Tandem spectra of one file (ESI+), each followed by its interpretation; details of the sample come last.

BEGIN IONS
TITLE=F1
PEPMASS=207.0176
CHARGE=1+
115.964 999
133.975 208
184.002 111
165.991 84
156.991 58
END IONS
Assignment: Likely inorganic or metal-containing ion. Estimated probability 0.80. tR 10.1 min.

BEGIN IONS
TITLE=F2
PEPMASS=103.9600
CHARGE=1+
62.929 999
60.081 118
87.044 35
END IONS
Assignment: Likely inorganic or metal-containing ion. A better scan would help confirm this. Estimated probability 0.78. tR 10.0 min.

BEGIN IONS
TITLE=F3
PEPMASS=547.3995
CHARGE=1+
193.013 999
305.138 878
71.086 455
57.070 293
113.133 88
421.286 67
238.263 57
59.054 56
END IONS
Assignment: Ion C33H55O6+, likely [M+H]+ of C33H54O6; structure open. Likely class: Benzene and substituted derivatives. Estimated probability 1.00. tR 10.1 min.
Chance of each structure for C33H54O6 [M+H]+: Tris(2-ethylhexyl)trimellitate, CCCCC(CC)COC(=O)c1ccc(C(=O)OCC(CC)CCCC)c(C(=O)OCC(CC)CCCC)c1 0.30; tris(6-methylheptyl) benzene-1,2,4-tricarboxylate, CC(C)CCCCCOC(=O)c1ccc(C(=O)OCCCCCC(C)C)c(C(=O)OCCCCCC(C)C)c1 0.12; trioctyl benzene-1,2,4-tricarboxylate, CCCCCCCCOC(=O)c1ccc(C(=O)OCCCCCCCC)c(C(=O)OCCCCCCCC)c1 0.11; tris(2-ethylhexyl) benzene-1,2,3-tricarboxylate, CCCCC(CC)COC(=O)c1cccc(C(=O)OCC(CC)CCCC)c1C(=O)OCC(CC)CCCC 0.04; tris(6-methylheptyl) benzene-1,2,3-tricarboxylate, CC(C)CCCCCOC(=O)c1cccc(C(=O)OCCCCCC(C)C)c1C(=O)OCCCCCC(C)C 0.04; none of these 0.39

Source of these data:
Sample origin: Mus musculus
Mass spectrometer: Q Exactive
Preparation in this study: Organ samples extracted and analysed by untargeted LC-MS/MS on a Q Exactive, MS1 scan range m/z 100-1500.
Sex: female
Material: heart
Dataset: ABX 3D Mouse Plates 22-28
